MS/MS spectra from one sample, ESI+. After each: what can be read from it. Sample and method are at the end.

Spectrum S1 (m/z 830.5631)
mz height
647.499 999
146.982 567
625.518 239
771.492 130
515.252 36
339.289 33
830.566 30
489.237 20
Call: Ion C46H82NNaO8P+, likely [M+Na]+ of C46H82NO8P; structure open. Class: Glycerophospholipids. tR 18.9 min.
Peak assignments: m/z 830.566 C46H82NNaO8P+ precursor; m/z 771.492 C43H73NaO8P+; m/z 146.982 C2H5NaO4P+

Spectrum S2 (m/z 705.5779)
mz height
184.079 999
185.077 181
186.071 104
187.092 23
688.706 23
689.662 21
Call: Tentative composition C40H82O7P+. A better scan would help confirm this. Some main peaks are unassigned, so the spectrum may be mixed. tR 18.4 min.

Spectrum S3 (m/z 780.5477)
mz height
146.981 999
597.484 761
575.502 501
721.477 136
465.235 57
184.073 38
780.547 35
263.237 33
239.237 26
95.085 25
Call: Ion C42H80NNaO8P+, likely [M+Na]+ of C42H80NO8P; structure open. Class: Glycerophospholipids. tR 19.2 min.
Peak assignments: m/z 780.547 C42H80NNaO8P+ precursor; m/z 721.477 C39H71NaO8P+; m/z 465.235 C23H39NaO6P+; m/z 146.981 C2H5NaO4P+

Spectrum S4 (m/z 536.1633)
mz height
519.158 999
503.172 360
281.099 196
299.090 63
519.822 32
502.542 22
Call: Reads as siloxane background ion. A better scan would help confirm this. tR 18.7 min.

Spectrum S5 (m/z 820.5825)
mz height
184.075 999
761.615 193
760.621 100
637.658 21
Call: Tentative composition C47H83NO8P+. tR 19.3 min.
Peak assignments: m/z 184.075 C12H10NO+

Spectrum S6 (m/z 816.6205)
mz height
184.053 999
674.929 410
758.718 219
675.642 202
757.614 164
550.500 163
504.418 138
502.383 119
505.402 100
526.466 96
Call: Tentative composition C44H87N3O8P+. This ion alone may not settle the call. tR 19.3 min.
Peak assignments: m/z 505.402 C28H58O5P+; m/z 504.418 C28H59NO4P+

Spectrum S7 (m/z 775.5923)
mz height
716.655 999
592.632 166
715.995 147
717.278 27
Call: Tentative composition C42H84N2O8P+. A better scan would help confirm this. Some main peaks are unassigned, so the spectrum may be mixed. tR 19.5 min.

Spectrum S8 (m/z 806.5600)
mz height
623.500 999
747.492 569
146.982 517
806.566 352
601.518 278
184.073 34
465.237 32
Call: Tentative composition C44H82NNaO8P+. Class: Glycerophospholipids. A better scan would help confirm this. tR 19.2 min.
Peak assignments: m/z 806.566 C44H82NNaO8P+ precursor; m/z 747.492 C41H73NaO8P+; m/z 146.982 C2H5NaO4P+

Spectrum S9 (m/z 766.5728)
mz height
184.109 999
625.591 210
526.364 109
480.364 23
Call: Tentative composition C44H81NO7P+. Class: Glycerophospholipids. tR 19.7 min.
Peak assignments: m/z 625.591 C43H77O2+; m/z 526.364 C29H53NO5P+; m/z 184.109 C6H19NO3P+

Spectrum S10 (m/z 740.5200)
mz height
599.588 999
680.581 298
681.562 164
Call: Ion formula C41H75NO8P+; adduct and structure open. A better scan would help confirm this. Some main peaks are unassigned, so the spectrum may be mixed. tR 19.3 min.

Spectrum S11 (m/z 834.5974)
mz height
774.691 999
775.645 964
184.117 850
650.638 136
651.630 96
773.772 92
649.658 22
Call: Tentative composition C48H85NO8P+. Some main peaks are unassigned, so the spectrum may be mixed. tR 19.8 min.

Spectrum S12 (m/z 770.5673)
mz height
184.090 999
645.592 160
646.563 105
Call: Tentative composition C43H81NO8P+. tR 18.2 min.

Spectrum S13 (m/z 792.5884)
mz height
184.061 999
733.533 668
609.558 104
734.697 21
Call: Likely the lipid PC 38:4 (C46H84NO8P, [M+H-H2O]+). tR 18.6 min.
Peak assignments: m/z 609.558 C42H73O2+; m/z 184.061 C8H10NO4+

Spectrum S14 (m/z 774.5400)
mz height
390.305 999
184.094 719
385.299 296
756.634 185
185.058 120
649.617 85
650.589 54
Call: Likely the lipid PE 40:6 (C45H78NO8P, [M+H-H2O]+). tR 19.9 min.

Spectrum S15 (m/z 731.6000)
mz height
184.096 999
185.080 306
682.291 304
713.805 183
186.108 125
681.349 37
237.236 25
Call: Ion formula C41H84N2O6P+; adduct and structure open. Class: Sphingolipids. A better scan would help confirm this. tR 18.7 min.
Peak assignments: m/z 184.096 C9H14NO3+

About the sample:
Sample origin: Homo sapiens
MS platform: LTQ Velos ETD
This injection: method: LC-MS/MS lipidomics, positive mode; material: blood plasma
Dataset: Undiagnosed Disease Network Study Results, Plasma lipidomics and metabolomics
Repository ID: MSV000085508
